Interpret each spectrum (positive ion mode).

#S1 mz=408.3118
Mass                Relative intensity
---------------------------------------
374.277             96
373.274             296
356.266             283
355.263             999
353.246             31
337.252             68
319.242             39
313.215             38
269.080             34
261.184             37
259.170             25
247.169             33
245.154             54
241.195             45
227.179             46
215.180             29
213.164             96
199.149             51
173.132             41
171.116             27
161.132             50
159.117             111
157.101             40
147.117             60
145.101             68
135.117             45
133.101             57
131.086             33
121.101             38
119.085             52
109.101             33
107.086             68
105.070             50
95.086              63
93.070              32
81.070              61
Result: [M+NH4]+ of C24H38O4; a weak lead is 7alpha-hydroxy-3-oxo-5beta-cholan-24-oate, CC(CCC(=O)O)C1CCC2C3C(O)CC4CC(=O)CCC4(C)C3CCC12C or something close to it. Class: Steroids and steroid derivatives. Elutes at 4.0 min.
Structure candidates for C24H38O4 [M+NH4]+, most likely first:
Apocholic acid, CC(CCC(=O)O)C1CCC2=C3CCC4CC(O)CCC4(C)C3CC(O)C21C, p=0.30
7alpha-hydroxy-3-oxo-5beta-cholan-24-oate, CC(CCC(=O)O)C1CCC2C3C(O)CC4CC(=O)CCC4(C)C3CCC12C, p=0.12
something else, p=0.58
Peak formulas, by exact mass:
m/z 373.274 C24H37O3+ (loss of H2O + NH3)
m/z 355.263 C24H35O2+ (loss of 2 H2O + NH3)
m/z 337.252 C24H33O+ (loss of H9NO3)
m/z 213.164 C16H21+ (loss of C8H21NO4)
m/z 199.149 C15H19+
m/z 173.132 C13H17+
m/z 161.132 C12H17+
m/z 159.117 C12H15+
m/z 147.117 C11H15+
m/z 145.101 C11H13+
m/z 135.117 C10H15+
m/z 133.101 C10H13+
m/z 119.085 C9H11+
m/z 107.086 C8H11+
m/z 105.070 C8H9+
m/z 95.086 C7H11+
m/z 81.070 C6H9+

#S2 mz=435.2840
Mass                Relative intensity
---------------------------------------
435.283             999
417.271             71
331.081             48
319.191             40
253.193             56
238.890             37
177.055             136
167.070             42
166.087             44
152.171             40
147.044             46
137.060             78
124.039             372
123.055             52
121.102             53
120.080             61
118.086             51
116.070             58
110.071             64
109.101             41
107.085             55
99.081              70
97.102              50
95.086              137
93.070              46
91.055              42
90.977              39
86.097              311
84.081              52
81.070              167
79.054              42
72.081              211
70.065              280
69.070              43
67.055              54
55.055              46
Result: Ion formula probably C24H39N2O5+. This scan alone may not settle the call. Elutes at 3.4 min.
Peak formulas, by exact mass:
m/z 435.283 C24H39N2O5+ (precursor)
m/z 319.191 C19H27O4+ (loss of C5H12N2O)
m/z 253.193 C19H25+ (loss of C5H14N2O5)
m/z 177.055 C10H9O3+
m/z 167.070 C9H11O3+
m/z 166.087 C9H12NO2+
m/z 147.044 C9H7O2+
m/z 137.060 C8H9O2+
m/z 124.039 C6H6NO2+
m/z 123.055 C6H7N2O+
m/z 121.102 C9H13+
m/z 118.086 C5H12NO2+
m/z 116.070 C5H10NO2+
m/z 109.101 C8H13+
m/z 107.085 C8H11+
m/z 99.081 C6H11O+
m/z 97.102 C7H13+
m/z 95.086 C7H11+
m/z 93.070 C7H9+
m/z 91.055 C7H7+
m/z 86.097 C5H12N+
m/z 84.081 C5H10N+
m/z 81.070 C6H9+
m/z 79.054 C6H7+
m/z 72.081 C4H10N+
m/z 70.065 C4H8N+
m/z 69.070 C5H9+
m/z 67.055 C5H7+
m/z 55.055 C4H7+

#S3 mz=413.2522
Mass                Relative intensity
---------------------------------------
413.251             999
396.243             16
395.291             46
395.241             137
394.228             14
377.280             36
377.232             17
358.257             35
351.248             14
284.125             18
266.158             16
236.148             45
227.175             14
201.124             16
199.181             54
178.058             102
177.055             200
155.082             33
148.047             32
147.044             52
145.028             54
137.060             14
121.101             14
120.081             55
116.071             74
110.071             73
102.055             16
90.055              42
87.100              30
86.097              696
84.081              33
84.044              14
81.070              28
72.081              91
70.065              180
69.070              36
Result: Mass differences fit H2O to 395.241. Fragments with one fitting formula: 116.071 C5H10NO2+, 90.055 C3H8NO2+, 86.097 C5H12N+, 72.081 C4H10N+, 70.065 C4H8N+, 69.070 C5H9+. No formula scored well. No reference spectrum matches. Elutes at 3.0 min.

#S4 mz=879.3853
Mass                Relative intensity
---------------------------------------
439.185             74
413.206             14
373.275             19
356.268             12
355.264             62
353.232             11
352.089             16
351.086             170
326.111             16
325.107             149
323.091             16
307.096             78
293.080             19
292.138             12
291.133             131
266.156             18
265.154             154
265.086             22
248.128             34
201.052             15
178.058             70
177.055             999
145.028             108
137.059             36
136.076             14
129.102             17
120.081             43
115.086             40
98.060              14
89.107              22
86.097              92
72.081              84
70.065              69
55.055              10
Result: Ion formula probably C48H55N4O12+. Elutes at 3.8 min.
Peak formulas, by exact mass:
m/z 355.264 C24H35O2+
m/z 291.133 C15H19N2O4+
m/z 265.154 C14H21N2O3+
m/z 177.055 C10H9O3+
m/z 145.028 C9H5O2+
m/z 86.097 C5H12N+
m/z 72.081 C4H10N+
m/z 70.065 C4H8N+

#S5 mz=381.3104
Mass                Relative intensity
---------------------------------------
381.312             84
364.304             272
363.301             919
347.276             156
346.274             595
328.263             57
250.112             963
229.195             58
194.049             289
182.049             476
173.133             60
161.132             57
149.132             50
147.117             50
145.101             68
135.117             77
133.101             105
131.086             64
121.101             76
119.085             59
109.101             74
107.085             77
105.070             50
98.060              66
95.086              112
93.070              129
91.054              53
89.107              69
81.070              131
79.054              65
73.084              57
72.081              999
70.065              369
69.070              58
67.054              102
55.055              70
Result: Ion C22H41N2O3+, likely [M+H]+ of C22H40N2O3; structure open. This scan alone may not settle the call. Elutes at 3.7 min.
Peak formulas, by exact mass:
m/z 381.312 C22H41N2O3+ (precursor)
m/z 363.301 C22H39N2O2+ (loss of H2O)
m/z 346.274 C22H36NO2+ (loss of H2O + NH3)
m/z 328.263 C22H34NO+ (loss of 2 H2O + NH3)
m/z 173.133 C13H17+
m/z 161.132 C12H17+
m/z 149.132 C11H17+
m/z 147.117 C11H15+
m/z 145.101 C11H13+
m/z 135.117 C10H15+
m/z 133.101 C10H13+
m/z 131.086 C10H11+
m/z 121.101 C9H13+
m/z 119.085 C9H11+
m/z 109.101 C8H13+
m/z 107.085 C8H11+
m/z 105.070 C8H9+
m/z 98.060 C5H8NO+
m/z 95.086 C7H11+
m/z 93.070 C7H9+
m/z 91.054 C7H7+
m/z 89.107 C4H13N2+
m/z 81.070 C6H9+
m/z 79.054 C6H7+
m/z 72.081 C4H10N+
m/z 70.065 C4H8N+
m/z 69.070 C5H9+
m/z 67.054 C5H7+
m/z 55.055 C4H7+

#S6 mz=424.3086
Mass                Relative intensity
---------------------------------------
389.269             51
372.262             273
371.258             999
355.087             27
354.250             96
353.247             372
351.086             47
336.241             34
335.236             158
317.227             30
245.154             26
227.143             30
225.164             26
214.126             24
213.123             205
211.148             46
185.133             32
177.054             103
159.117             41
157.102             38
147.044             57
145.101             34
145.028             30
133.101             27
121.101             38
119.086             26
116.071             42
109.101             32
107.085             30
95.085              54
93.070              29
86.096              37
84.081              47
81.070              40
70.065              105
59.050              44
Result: Ion C24H42NO5+, likely [M+NH4]+ of C24H38O5; structure open. This scan alone may not settle the call. Elutes at 3.7 min.
Structure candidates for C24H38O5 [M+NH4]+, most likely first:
7-Ketodeoxycholic acid, CC(CCC(=O)O)C1CCC2C3C(=O)CC4CC(O)CCC4(C)C3CC(O)C12C, p=0.10
CC(CCC(=O)O)C1CCC2C3C(O)CC4CC(O)CCC4(C)C3C(=O)CC12C, p=0.03
something else, p=0.87
Peak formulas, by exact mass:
m/z 389.269 C24H37O4+ (loss of H2O + NH3)
m/z 371.258 C24H35O3+ (loss of 2 H2O + NH3)
m/z 353.247 C24H33O2+ (loss of H9NO3)
m/z 335.236 C24H31O+ (loss of H11NO4)
m/z 211.148 C16H19+
m/z 177.054 C10H9O3+
m/z 159.117 C12H15+
m/z 147.044 C9H7O2+
m/z 95.085 C7H11+
m/z 59.050 C3H7O+

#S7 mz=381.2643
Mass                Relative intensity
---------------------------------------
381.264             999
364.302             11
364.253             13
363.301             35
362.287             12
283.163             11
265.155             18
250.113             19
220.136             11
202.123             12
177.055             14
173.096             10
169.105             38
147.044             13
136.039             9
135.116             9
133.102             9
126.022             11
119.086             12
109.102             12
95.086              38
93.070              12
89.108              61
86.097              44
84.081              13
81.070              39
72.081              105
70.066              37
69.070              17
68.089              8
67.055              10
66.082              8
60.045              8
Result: Fragments with one fitting formula: 133.102 C10H13+, 119.086 C9H11+, 109.102 C8H13+, 95.086 C7H11+, 93.070 C7H9+, 89.108 C4H13N2+, 86.097 C5H12N+, 84.081 C5H10N+, 81.070 C6H9+, 72.081 C4H10N+, 70.066 C4H8N+, 69.070 C5H9+, 67.055 C5H7+, 60.045 C2H6NO+. No formula scored well. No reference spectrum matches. Elutes at 3.6 min.

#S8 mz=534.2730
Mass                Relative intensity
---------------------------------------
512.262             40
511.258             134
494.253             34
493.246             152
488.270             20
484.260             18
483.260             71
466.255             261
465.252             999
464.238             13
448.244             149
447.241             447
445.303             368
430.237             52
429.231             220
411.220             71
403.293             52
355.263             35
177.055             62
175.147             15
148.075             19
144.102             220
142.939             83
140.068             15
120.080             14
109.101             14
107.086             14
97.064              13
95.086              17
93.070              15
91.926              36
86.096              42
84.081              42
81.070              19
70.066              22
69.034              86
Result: Tentative formulas, best first: C25H44NO9S+ 0.37. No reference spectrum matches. Elutes at 4.1 min.

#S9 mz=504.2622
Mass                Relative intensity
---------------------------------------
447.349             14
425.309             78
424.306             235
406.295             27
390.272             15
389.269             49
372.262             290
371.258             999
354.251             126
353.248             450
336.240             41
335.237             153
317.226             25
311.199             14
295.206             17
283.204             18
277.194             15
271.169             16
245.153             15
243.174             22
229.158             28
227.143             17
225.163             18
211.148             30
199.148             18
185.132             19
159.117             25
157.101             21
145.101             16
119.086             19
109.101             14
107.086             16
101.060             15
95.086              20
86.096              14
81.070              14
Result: Ion formula probably C24H42NO8S+. Elutes at 3.8 min.

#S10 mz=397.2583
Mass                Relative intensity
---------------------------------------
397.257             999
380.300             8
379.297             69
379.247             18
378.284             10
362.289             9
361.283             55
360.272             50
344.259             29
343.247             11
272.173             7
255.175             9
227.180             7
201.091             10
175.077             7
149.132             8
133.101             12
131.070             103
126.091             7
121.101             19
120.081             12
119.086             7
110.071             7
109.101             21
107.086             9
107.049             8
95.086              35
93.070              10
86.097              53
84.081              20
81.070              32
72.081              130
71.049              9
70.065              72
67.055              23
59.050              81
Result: Mass differences fit H2O to 379.247, HCl to 361.283. Fragments with one fitting formula: 149.132 C11H17+, 133.101 C10H13+, 121.101 C9H13+, 119.086 C9H11+, 109.101 C8H13+, 107.086 C8H11+, 95.086 C7H11+, 93.070 C7H9+, 86.097 C5H12N+, 84.081 C5H10N+, 81.070 C6H9+, 72.081 C4H10N+, 70.065 C4H8N+, 67.055 C5H7+, 59.050 C3H7O+. No formula scored well. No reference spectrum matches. Elutes at 3.2 min.

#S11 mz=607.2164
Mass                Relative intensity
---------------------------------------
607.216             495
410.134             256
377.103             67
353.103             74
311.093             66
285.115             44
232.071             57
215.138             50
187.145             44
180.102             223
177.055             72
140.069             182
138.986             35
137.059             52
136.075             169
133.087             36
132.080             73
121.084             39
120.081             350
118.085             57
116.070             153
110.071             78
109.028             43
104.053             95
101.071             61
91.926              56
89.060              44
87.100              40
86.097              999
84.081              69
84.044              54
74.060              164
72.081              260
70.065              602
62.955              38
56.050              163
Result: Fragments with one fitting formula: 132.080 C9H10N+, 118.085 C5H12NO2+, 116.070 C5H10NO2+, 101.071 C4H9N2O+, 86.097 C5H12N+, 84.081 C5H10N+, 84.044 C4H6NO+, 74.060 C3H8NO+, 72.081 C4H10N+, 70.065 C4H8N+, 56.050 C3H6N+. No formula scored well. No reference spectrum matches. Elutes at 3.3 min.

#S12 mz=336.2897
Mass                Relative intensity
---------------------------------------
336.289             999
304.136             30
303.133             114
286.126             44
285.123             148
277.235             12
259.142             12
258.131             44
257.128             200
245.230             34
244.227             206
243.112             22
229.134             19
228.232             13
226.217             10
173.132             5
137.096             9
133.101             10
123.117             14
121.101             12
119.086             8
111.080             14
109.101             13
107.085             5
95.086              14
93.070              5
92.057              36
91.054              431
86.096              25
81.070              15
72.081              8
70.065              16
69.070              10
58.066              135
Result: Ion C21H38NO2+, likely [M]+ of C21H38NO2; structure open. Elutes at 3.0 min.
Structure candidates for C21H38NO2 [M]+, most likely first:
C[N+](C)(CCCCCCCCCCC(O)CO)Cc1ccccc1 (in silico), p=0.17
something else, p=0.83
Peak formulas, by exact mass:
m/z 336.289 C21H38NO2+ (precursor)
m/z 244.227 C14H30NO2+ (loss of C7H8)
m/z 91.054 C7H7+
m/z 86.096 C5H12N+
m/z 58.066 C3H8N+

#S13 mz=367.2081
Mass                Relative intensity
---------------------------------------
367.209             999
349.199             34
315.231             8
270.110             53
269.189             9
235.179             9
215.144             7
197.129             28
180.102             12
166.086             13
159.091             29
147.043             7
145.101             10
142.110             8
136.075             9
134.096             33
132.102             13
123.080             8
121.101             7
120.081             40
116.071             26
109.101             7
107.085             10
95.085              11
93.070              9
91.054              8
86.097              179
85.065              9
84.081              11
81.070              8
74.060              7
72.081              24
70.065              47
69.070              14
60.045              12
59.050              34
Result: Mass differences fit H2O to 349.199. Fragments with one fitting formula: 159.091 C10H11N2+, 134.096 C9H12N+, 116.071 C5H10NO2+, 107.085 C8H11+, 95.085 C7H11+, 93.070 C7H9+, 86.097 C5H12N+, 84.081 C5H10N+, 72.081 C4H10N+, 70.065 C4H8N+, 69.070 C5H9+, 60.045 C2H6NO+, 59.050 C3H7O+. Tentative formulas, best first: C15H31N2O8+ 0.42; C16H27N6O4+ 0.10. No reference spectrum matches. Elutes at 3.2 min.

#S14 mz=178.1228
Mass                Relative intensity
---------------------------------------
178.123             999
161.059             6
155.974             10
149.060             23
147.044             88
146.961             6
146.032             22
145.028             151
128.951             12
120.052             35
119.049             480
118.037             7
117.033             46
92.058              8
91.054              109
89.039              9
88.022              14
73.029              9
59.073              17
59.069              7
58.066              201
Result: Composition C11H16NO+; not identified further. This scan alone may not settle the call. Elutes at 3.5 min.
Structure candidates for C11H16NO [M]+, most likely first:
(2-formylphenyl)methyl-trimethylazanium, C[N+](C)(C)Cc1ccccc1C=O, p=0.28
trimethyl(phenacyl)azanium, C[N+](C)(C)CC(=O)c1ccccc1, p=0.16
(3-formylphenyl)methyl-trimethylazanium, C[N+](C)(C)Cc1cccc(C=O)c1, p=0.10
something else, p=0.46
Peak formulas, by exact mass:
m/z 178.123 C11H16NO+ (precursor)
m/z 119.049 C8H7O+ (loss of C3H9N)
m/z 91.054 C7H7+ (loss of C4H9NO)
m/z 58.066 C3H8N+ (loss of C8H8O)

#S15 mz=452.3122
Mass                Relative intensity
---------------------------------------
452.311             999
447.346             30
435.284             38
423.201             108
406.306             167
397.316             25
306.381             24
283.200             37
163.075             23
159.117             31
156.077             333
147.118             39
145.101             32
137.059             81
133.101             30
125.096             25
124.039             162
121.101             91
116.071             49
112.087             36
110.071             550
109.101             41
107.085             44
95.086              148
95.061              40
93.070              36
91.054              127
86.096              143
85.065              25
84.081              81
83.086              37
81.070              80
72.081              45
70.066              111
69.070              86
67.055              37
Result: Ion formula probably C24H42N3O5+. Elutes at 3.5 min.
Structure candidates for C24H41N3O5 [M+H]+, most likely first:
O=C(O)CCCCCCCCCCCCCCCCC(=O)NC(Cc1cnc[nH]1)C(=O)O (in silico), p=0.11
something else, p=0.89
Peak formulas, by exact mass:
m/z 452.311 C24H42N3O5+ (precursor)
m/z 435.284 C24H39N2O5+ (loss of NH3)
m/z 406.306 C23H40N3O3+ (loss of CH2O2)
m/z 283.200 C15H27N2O3+ (loss of C9H15NO2)
m/z 163.075 C10H11O2+
m/z 159.117 C12H15+
m/z 156.077 C6H10N3O2+
m/z 147.118 C11H15+
m/z 145.101 C11H13+
m/z 137.059 C8H9O2+
m/z 133.101 C10H13+
m/z 125.096 C8H13O+
m/z 124.039 C6H6NO2+
m/z 121.101 C9H13+
m/z 116.071 C5H10NO2+
m/z 112.087 C5H10N3+
m/z 110.071 C5H8N3+
m/z 109.101 C8H13+
m/z 107.085 C8H11+
m/z 95.086 C7H11+
m/z 95.061 C5H7N2+
m/z 93.070 C7H9+
m/z 91.054 C7H7+
m/z 86.096 C5H12N+
m/z 85.065 C5H9O+
m/z 84.081 C5H10N+
m/z 83.086 C6H11+
m/z 81.070 C6H9+
m/z 72.081 C4H10N+
m/z 70.066 C4H8N+
m/z 69.070 C5H9+
m/z 67.055 C5H7+

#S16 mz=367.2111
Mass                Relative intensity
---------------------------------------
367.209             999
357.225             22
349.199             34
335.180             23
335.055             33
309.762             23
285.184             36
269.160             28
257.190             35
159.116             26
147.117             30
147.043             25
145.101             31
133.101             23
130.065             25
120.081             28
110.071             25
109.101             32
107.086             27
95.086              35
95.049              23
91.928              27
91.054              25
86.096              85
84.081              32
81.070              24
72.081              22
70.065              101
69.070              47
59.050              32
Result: Mass differences fit H2O to 349.199. Fragments with one fitting formula: 147.117 C11H15+, 133.101 C10H13+, 130.065 C9H8N+, 109.101 C8H13+, 107.086 C8H11+, 95.086 C7H11+, 91.054 C7H7+, 86.096 C5H12N+, 84.081 C5H10N+, 81.070 C6H9+, 72.081 C4H10N+, 70.065 C4H8N+, 69.070 C5H9+, 59.050 C3H7O+. No formula scored well. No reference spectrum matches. Elutes at 3.4 min.

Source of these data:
Source: Mus musculus
MS platform: Q Exactive
Method: C18 UHPLC, Q Exactive, positive mode
Strain: C57BL/6N
Material: feces
Title: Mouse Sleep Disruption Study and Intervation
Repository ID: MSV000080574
